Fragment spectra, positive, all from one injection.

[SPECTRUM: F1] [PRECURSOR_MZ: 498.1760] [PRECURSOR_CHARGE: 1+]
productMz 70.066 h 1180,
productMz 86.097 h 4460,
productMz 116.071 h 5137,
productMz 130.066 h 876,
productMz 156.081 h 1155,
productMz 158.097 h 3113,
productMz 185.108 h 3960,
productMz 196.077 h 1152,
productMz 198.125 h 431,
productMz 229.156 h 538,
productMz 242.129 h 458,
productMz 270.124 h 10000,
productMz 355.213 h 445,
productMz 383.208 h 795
Low-mass fragments fit 158.097 C11H12N+, 156.081 C11H10N+, 130.066 C9H8N+, 116.071 C5H10NO2+, 86.097 C5H12N+, 70.066 C4H8N+. Commonly read as 86.097 (leucine or isoleucine immonium), though other structures fit. No confident formula. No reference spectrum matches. Retention 550 s.

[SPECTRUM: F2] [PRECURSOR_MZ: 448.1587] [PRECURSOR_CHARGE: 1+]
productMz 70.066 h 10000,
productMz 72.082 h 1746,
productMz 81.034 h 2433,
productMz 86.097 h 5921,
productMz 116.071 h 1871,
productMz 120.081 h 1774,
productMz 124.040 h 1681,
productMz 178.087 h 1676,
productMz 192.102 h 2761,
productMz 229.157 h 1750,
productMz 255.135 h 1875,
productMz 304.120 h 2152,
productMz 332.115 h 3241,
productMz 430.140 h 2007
Low-mass fragments fit 124.040 C6H6NO2+, 120.081 C8H10N+, 116.071 C5H10NO2+, 86.097 C5H12N+, 81.034 C5H5O+, 72.082 C4H10N+, 70.066 C4H8N+. Commonly read as 120.081 (phenylalanine immonium), 86.097 (leucine or isoleucine immonium), 70.066 (proline immonium), though other structures fit. No confident formula. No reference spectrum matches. Retention 535 s.

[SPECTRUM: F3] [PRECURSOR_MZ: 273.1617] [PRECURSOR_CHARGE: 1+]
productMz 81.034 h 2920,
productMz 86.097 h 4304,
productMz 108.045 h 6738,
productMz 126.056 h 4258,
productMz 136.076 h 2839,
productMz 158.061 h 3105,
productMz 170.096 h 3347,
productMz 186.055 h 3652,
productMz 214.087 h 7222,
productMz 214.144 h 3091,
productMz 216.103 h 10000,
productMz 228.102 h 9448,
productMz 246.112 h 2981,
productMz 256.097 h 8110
Low-mass fragments fit 136.076 C8H10NO+, 126.056 C6H8NO2+, 108.045 C6H6NO+, 86.097 C5H12N+, 81.034 C5H5O+. Commonly read as 136.076 (tyrosine immonium), 86.097 (leucine or isoleucine immonium), though other structures fit. No confident formula. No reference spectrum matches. Retention 550 s.

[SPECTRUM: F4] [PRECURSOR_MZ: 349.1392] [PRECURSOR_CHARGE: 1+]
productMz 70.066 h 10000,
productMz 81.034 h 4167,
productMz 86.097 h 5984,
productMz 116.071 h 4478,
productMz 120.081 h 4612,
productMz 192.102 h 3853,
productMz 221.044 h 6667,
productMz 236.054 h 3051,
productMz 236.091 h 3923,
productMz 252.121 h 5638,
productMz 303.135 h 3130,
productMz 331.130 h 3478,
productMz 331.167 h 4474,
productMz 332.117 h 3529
Ion formula probably C17H21N2O6+. Another ion of the same compound would help confirm this. (p = 0.89). Retention 536 s.
Fragment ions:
- 70.066: C4H8N+
- 81.034: C5H5O+
- 86.097: C5H12N+
- 116.071: C5H10NO2+
- 120.081: C8H10N+
- 192.102: C11H14NO2+
- 303.135: C16H19N2O4+
- 331.130: C17H19N2O5+

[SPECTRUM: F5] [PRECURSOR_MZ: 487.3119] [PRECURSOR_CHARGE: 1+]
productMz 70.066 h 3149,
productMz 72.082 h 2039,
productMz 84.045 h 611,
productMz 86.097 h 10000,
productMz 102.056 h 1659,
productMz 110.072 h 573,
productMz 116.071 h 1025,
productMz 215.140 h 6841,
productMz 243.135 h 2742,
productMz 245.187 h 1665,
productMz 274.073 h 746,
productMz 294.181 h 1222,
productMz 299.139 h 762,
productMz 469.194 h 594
Ion formula probably C23H43N4O7+. The call may need more than this one scan. (p = 0.60). Retention 540 s.
Fragment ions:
- 70.066: C4H8N+
- 72.082: C4H10N+
- 84.045: C4H6NO+
- 86.097: C5H12N+
- 102.056: C4H8NO2+
- 110.072: C5H8N3+
- 116.071: C5H10NO2+
- 215.140: C10H19N2O3+
- 243.135: C11H19N2O4+
- 245.187: C12H25N2O3+

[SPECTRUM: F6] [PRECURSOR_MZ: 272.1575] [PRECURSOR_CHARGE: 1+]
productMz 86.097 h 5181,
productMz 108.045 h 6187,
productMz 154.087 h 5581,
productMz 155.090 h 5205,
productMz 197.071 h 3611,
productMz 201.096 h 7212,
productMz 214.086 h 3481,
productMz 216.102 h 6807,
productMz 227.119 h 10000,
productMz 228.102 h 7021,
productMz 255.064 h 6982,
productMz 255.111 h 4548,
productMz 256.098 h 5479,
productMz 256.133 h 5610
Low-mass fragments fit 86.097 C5H12N+. Commonly read as 86.097 (leucine or isoleucine immonium), though other structures fit. No confident formula. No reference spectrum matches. Retention 552 s.

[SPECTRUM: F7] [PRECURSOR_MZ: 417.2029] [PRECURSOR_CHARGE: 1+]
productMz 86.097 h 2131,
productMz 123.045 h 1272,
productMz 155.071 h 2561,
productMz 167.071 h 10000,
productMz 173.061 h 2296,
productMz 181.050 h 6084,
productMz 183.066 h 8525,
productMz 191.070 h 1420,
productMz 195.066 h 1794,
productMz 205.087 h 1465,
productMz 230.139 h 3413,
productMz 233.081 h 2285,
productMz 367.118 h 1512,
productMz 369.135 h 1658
Low-mass fragments fit 155.071 C8H11O3+, 123.045 C7H7O2+, 86.097 C5H12N+. Commonly read as 86.097 (leucine or isoleucine immonium), though other structures fit. Tentative formulas, best first: C22H29N2O6+, score 0.09. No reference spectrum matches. Retention 551 s.

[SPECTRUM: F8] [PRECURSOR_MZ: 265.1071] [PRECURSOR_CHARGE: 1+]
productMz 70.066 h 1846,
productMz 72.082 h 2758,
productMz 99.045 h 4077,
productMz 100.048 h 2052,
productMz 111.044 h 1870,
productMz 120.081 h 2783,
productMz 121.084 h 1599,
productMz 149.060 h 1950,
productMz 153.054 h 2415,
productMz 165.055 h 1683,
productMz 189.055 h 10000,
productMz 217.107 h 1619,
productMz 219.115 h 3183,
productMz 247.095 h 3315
Low-mass fragments fit 120.081 C8H10N+, 111.044 C6H7O2+, 99.045 C5H7O2+, 72.082 C4H10N+, 70.066 C4H8N+. Commonly read as 120.081 (phenylalanine immonium), 70.066 (proline immonium), though other structures fit. No confident formula. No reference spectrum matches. Retention 553 s.

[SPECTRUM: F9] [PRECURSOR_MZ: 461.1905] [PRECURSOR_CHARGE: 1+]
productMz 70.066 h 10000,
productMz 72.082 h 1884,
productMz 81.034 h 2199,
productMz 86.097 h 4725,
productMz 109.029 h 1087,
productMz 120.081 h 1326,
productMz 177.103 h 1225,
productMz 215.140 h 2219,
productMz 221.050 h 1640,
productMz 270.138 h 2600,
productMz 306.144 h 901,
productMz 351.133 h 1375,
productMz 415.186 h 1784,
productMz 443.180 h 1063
Losses from the precursor: CH2O2 to 415.186. Low-mass fragments fit 120.081 C8H10N+, 109.029 C6H5O2+, 86.097 C5H12N+, 81.034 C5H5O+, 72.082 C4H10N+, 70.066 C4H8N+. Commonly read as 86.097 (leucine or isoleucine immonium), 70.066 (proline immonium), though other structures fit. No confident formula. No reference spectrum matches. Retention 543 s.

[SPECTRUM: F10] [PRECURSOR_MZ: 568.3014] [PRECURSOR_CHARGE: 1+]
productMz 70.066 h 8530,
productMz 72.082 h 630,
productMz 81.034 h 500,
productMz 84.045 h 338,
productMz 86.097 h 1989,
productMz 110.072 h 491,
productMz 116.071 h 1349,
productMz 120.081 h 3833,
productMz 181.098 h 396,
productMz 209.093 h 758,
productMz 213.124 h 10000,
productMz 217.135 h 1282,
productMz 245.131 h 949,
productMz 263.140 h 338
Low-mass fragments fit 120.081 C8H10N+, 116.071 C5H10NO2+, 86.097 C5H12N+, 81.034 C5H5O+, 72.082 C4H10N+, 70.066 C4H8N+. Commonly read as 120.081 (phenylalanine immonium), 86.097 (leucine or isoleucine immonium), 70.066 (proline immonium), though other structures fit. Tentative formulas, best first: C31H42N3O7+, score 0.28. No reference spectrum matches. Retention 538 s.

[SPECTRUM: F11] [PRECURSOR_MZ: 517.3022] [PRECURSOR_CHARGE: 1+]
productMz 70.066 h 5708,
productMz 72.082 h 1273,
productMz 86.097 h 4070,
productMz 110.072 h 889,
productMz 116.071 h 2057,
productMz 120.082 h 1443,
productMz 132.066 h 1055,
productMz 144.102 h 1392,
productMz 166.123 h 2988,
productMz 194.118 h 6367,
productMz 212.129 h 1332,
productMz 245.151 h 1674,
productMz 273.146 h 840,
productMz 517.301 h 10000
Low-mass fragments fit 166.123 C10H16NO+, 144.102 C7H14NO2+, 132.066 C5H10NO3+, 120.082 C8H10N+, 116.071 C5H10NO2+, 110.072 C5H8N3+, 86.097 C5H12N+, 72.082 C4H10N+, 70.066 C4H8N+. Commonly read as 120.082 (phenylalanine immonium), 86.097 (leucine or isoleucine immonium), 70.066 (proline immonium), though other structures fit. Tentative formulas, best first: C27H41N4O6+, score 0.16. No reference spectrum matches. Retention 545 s.

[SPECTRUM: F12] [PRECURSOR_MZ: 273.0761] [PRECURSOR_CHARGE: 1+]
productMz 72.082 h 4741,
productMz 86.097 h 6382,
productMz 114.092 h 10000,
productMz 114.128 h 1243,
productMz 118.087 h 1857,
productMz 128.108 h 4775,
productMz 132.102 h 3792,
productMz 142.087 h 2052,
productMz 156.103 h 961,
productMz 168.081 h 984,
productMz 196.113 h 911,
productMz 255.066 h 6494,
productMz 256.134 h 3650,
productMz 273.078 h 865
Losses from the precursor: H2O to 255.066. Low-mass fragments fit 156.103 C8H14NO2+, 142.087 C7H12NO2+, 132.102 C6H14NO2+, 128.108 C7H14NO+, 118.087 C5H12NO2+, 114.092 C6H12NO+, 86.097 C5H12N+, 72.082 C4H10N+. Commonly read as 86.097 (leucine or isoleucine immonium), though other structures fit. No confident formula. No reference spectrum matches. Retention 544 s.

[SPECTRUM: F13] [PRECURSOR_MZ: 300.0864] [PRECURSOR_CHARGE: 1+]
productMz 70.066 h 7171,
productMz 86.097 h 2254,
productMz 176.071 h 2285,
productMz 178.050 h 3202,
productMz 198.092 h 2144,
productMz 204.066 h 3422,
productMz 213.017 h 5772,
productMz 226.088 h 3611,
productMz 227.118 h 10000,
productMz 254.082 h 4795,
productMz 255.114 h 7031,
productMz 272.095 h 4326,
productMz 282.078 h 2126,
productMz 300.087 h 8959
Likely formula C16H13NO5 ([M+H]+, ion C16H14NO5+). (p = 0.78). Retention 540 s.
Fragment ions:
- 70.066: C4H8N+
- 176.071: C10H10NO2+
- 178.050: C9H8NO3+
- 198.092: C13H12NO+
- 204.066: C11H10NO3+
- 226.088: C14H12NO2+
- 254.082: C15H12NO3+
- 282.078: C16H12NO4+
- 300.087: precursor

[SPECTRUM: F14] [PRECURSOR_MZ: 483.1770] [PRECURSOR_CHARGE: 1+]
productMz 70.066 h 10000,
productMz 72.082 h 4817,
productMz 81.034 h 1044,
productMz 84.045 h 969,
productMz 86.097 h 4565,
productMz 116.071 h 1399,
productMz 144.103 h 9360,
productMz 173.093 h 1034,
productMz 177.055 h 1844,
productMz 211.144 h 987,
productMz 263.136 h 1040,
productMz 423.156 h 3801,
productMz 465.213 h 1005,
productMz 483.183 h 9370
Low-mass fragments fit 173.093 C7H13N2O3+, 144.103 C7H14NO2+, 116.071 C5H10NO2+, 86.097 C5H12N+, 84.045 C4H6NO+, 81.034 C5H5O+, 72.082 C4H10N+, 70.066 C4H8N+. Commonly read as 86.097 (leucine or isoleucine immonium), 70.066 (proline immonium), though other structures fit. Tentative formulas, best first: C25H27N2O8+, score 0.12. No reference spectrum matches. Retention 543 s.

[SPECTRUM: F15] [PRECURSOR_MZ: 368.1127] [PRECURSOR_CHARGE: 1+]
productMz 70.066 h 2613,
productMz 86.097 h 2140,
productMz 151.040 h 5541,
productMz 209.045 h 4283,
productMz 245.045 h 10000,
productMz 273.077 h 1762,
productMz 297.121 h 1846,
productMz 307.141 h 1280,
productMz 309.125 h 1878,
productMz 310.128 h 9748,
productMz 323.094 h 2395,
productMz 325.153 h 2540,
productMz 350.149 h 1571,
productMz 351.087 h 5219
Ion formula probably C20H18NO6+. (p = 0.50). Retention 532 s.
Fragment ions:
- 70.066: C4H8N+
- 151.040: C8H7O3+
- 209.045: C10H9O5+
- 245.045: C13H9O5+
- 273.077: C15H13O5+
- 323.094: C19H15O5+
- 351.087: C20H15O6+

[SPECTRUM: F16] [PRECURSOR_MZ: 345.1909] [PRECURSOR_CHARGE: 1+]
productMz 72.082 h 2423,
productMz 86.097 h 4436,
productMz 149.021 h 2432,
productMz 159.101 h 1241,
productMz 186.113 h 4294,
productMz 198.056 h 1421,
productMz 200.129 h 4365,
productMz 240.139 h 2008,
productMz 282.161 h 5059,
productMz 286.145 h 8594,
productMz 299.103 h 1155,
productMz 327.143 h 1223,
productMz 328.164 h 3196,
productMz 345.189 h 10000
Low-mass fragments fit 86.097 C5H12N+, 72.082 C4H10N+. Commonly read as 86.097 (leucine or isoleucine immonium), though other structures fit. Tentative formulas, best first: C18H25N4O3+, score 0.42. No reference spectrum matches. Retention 538 s.

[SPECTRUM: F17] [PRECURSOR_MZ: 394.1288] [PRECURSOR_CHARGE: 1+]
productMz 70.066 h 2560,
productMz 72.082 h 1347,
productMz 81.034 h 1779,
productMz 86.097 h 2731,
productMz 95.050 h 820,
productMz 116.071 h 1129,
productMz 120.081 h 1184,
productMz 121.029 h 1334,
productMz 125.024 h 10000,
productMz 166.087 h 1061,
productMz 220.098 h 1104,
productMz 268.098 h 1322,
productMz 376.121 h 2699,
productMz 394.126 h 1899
Ion formula probably C22H20NO6+. (p = 0.69). Retention 552 s.
Structure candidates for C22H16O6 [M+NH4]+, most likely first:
- 19% Cc1c(OCc2ccc(C(=O)O)o2)ccc2c(-c3ccccc3)cc(=O)oc12
- 81% other
Fragment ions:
- 70.066: C4H8N+
- 72.082: C4H10N+
- 81.034: C5H5O+
- 95.050: C6H7O+
- 116.071: C5H10NO2+
- 120.081: C8H10N+
- 121.029: C7H5O2+
- 125.024: C6H5O3+
- 166.087: C9H12NO2+
- 220.098: C12H14NO3+
- 268.098: C16H14NO3+
- 376.121: C22H18NO5+
- 394.126: precursor

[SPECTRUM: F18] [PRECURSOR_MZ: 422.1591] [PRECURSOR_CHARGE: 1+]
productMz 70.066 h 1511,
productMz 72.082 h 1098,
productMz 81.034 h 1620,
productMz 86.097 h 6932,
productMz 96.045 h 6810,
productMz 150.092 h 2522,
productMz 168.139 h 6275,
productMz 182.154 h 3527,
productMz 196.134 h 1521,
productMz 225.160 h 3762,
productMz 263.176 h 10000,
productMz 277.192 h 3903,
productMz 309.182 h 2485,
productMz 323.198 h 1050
Low-mass fragments fit 168.139 C10H18NO+, 96.045 C5H6NO+, 86.097 C5H12N+, 81.034 C5H5O+, 72.082 C4H10N+, 70.066 C4H8N+. Commonly read as 86.097 (leucine or isoleucine immonium), 70.066 (proline immonium), though other structures fit. No confident formula. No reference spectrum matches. Retention 549 s.

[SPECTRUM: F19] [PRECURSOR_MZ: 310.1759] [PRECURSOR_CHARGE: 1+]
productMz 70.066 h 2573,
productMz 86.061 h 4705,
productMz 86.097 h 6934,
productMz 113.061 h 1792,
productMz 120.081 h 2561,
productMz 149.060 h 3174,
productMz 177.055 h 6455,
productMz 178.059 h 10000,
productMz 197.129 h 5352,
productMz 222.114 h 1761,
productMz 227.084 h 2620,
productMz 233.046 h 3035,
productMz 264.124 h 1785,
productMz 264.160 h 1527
Low-mass fragments fit 120.081 C8H10N+, 113.061 C6H9O2+, 86.097 C5H12N+, 86.061 C4H8NO+, 70.066 C4H8N+. Commonly read as 120.081 (phenylalanine immonium), 86.097 (leucine or isoleucine immonium), 70.066 (proline immonium), though other structures fit. No confident formula. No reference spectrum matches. Retention 540 s.

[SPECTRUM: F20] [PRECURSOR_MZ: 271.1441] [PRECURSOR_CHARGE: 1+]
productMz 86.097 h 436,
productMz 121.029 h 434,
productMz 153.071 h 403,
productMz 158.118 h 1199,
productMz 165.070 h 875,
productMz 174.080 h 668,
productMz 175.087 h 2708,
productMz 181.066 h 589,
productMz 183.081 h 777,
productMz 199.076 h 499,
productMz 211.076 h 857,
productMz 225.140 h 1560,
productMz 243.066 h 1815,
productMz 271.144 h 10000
Ion formula probably C16H19N2O2+. (p = 0.54). Retention 538 s.
Fragment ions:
- 86.097: C5H12N+
- 121.029: C7H5O2+
- 153.071: C12H9+
- 165.070: C13H9+
- 174.080: C10H10N2O+•
- 175.087: C10H11N2O+
- 181.066: C13H9O+
- 183.081: C13H11O+
- 199.076: C13H11O2+
- 211.076: C14H11O2+
- 225.140: C15H17N2+
- 271.144: precursor

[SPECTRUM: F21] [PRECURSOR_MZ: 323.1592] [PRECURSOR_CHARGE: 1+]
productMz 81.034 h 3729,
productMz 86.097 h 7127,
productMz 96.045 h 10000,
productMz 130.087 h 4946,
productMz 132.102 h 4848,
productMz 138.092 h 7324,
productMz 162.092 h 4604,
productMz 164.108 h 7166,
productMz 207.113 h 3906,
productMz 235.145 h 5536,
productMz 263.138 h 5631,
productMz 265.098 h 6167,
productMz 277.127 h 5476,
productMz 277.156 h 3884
Likely formula C16H22N2O5 ([M+H]+, ion C16H23N2O5+). (p = 0.71). Retention 542 s.
Fragment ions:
- 81.034: C5H5O+
- 86.097: C5H12N+
- 96.045: C5H6NO+
- 130.087: C6H12NO2+
- 132.102: C6H14NO2+
- 138.092: C8H12NO+
- 162.092: C10H12NO+
- 164.108: C10H14NO+
- 207.113: C11H15N2O2+
- 235.145: C13H19N2O2+
- 277.156: C15H21N2O3+

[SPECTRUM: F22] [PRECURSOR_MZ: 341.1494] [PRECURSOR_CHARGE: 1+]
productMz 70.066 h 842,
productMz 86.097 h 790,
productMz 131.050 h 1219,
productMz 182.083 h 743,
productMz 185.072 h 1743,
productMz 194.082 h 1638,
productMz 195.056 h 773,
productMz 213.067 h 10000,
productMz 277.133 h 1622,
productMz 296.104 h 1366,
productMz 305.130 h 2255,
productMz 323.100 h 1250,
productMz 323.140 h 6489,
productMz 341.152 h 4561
Tentatively Nonocarboline D, CC(O)CCCCC(=O)c1nc(C(=O)O)cc2c1[nH]c1ccccc12 or a related isomer (C19H20N2O4, [M+H]+). Class: Harmala alkaloids. (p = 0.51). Retention 545 s.
Structure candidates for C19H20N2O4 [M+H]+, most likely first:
- 26% Nonocarboline D, CC(O)CCCCC(=O)c1nc(C(=O)O)cc2c1[nH]c1ccccc12
- 11% Nonocarboline C, CC(C)(O)CCCC(=O)c1nc(C(=O)O)cc2c1[nH]c1ccccc12
- 63% other
Fragment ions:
- 70.066: C4H8N+
- 86.097: C5H12N+
- 131.050: C9H7O+
- 182.083: C9H12NO3+
- 185.072: C11H9N2O+
- 194.082: C10H12NO3+
- 195.056: C12H7N2O+
- 213.067: C12H9N2O2+
- 277.133: C15H19NO4+•
- 305.130: C19H17N2O2+
- 323.140: C19H19N2O3+
- 341.152: precursor

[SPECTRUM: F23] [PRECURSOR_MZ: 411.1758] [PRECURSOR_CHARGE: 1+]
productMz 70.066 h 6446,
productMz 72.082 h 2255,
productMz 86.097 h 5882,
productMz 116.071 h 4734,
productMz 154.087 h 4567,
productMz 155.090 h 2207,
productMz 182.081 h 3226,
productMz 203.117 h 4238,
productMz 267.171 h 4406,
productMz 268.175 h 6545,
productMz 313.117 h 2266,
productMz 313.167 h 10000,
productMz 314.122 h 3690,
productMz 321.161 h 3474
Low-mass fragments fit 154.087 C8H12NO2+, 116.071 C5H10NO2+, 86.097 C5H12N+, 72.082 C4H10N+, 70.066 C4H8N+. Commonly read as 86.097 (leucine or isoleucine immonium), 70.066 (proline immonium), though other structures fit. No confident formula. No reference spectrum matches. Retention 541 s.

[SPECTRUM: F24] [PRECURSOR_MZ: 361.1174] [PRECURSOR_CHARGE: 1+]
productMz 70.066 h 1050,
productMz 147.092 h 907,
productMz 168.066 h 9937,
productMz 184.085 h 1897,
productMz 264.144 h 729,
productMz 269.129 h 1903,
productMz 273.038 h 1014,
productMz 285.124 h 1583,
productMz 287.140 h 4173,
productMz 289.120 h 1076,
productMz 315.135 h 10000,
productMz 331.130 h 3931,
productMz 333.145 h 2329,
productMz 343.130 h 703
Likely calcium adduct ion: CaC14H26N2O4Cl+. (p = 0.55). Retention 533 s.

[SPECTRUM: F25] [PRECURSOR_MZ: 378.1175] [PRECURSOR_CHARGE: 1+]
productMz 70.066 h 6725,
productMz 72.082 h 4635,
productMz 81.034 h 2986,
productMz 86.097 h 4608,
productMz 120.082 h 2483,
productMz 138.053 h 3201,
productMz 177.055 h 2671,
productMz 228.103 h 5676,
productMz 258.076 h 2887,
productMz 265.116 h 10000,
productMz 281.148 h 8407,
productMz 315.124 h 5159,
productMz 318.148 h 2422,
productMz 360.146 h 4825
Low-mass fragments fit 120.082 C8H10N+, 86.097 C5H12N+, 81.034 C5H5O+, 72.082 C4H10N+, 70.066 C4H8N+. Commonly read as 120.082 (phenylalanine immonium), 86.097 (leucine or isoleucine immonium), 70.066 (proline immonium), though other structures fit. No confident formula. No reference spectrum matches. Retention 538 s.

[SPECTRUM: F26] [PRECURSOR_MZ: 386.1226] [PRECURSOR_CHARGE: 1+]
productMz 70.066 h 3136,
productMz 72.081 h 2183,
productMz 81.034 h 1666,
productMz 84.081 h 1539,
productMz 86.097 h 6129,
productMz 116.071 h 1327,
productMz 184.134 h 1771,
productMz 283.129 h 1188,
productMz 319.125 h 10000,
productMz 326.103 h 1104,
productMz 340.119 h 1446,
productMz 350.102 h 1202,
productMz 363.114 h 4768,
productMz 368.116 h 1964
Ion formula probably C18H21NNaO7+. Another ion of the same compound would help confirm this. (p = 0.51). Retention 541 s.
Fragment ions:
- 70.066: C4H8N+
- 72.081: C4H10N+
- 81.034: C5H5O+
- 84.081: C5H10N+
- 86.097: C5H12N+
- 116.071: C5H10NO2+
- 184.134: C10H18NO2+
- 326.103: C16H17NNaO5+

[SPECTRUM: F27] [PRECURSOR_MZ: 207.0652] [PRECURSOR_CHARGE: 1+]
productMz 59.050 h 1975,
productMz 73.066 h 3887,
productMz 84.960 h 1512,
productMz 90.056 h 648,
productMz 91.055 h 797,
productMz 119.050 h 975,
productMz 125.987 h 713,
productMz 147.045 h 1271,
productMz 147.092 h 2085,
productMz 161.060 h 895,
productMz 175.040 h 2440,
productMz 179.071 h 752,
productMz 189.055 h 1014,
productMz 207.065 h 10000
The ion is C11H11O4+. (p = 0.99). Retention 532 s.
Fragment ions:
- 59.050: C3H7O+
- 91.055: C7H7+
- 119.050: C8H7O+
- 147.045: C9H7O2+
- 161.060: C10H9O2+
- 175.040: C10H7O3+
- 179.071: C10H11O3+
- 189.055: C11H9O3+
- 207.065: precursor

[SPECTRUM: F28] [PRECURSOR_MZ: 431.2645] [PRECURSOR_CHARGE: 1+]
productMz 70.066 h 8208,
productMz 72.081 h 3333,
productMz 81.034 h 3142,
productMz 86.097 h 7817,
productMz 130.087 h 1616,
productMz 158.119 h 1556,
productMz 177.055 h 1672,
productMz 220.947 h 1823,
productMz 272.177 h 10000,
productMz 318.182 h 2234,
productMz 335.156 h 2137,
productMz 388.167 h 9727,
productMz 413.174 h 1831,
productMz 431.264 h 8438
Low-mass fragments fit 158.119 C8H16NO2+, 130.087 C6H12NO2+, 86.097 C5H12N+, 81.034 C5H5O+, 72.081 C4H10N+, 70.066 C4H8N+. Commonly read as 86.097 (leucine or isoleucine immonium), 70.066 (proline immonium), though other structures fit. No confident formula. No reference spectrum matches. Retention 546 s.

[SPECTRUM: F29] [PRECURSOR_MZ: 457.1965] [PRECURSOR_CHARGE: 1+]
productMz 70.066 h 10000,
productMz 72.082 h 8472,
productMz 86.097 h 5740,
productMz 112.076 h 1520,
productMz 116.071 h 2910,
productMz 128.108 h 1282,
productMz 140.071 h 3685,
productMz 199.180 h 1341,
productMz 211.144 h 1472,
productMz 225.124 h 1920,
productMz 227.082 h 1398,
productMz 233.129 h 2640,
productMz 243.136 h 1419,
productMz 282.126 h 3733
Tentative formulas, best first: C24H29N2O7+, score 0.69. If right, neutral C24H28N2O7, [M+H]+. Assuming C24H29N2O7+: main product ions: 243.136 C11H19N2O4+, 233.129 C13H17N2O2+, 227.082 C13H11N2O2+, 225.124 C11H17N2O3+, 211.144 C11H19N2O2+, 140.071 C7H10NO2+, 128.108 C7H14NO+, 116.071 C5H10NO2+, 112.076 C6H10NO+, 86.097 C5H12N+, 72.082 C4H10N+, 70.066 C4H8N+. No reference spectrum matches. Retention 536 s.

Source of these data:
Source given for the study: cereal vinegar sediment (food)
MS platform: Q Exactive HF-X
Preparation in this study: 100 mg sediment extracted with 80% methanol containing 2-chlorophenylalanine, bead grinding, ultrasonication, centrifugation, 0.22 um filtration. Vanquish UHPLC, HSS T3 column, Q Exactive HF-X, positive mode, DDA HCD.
Method: positive mode, HSS T3, Q Exactive HF-X
Extract: 80% methanol
Material: cereal vinegar sediment
Title: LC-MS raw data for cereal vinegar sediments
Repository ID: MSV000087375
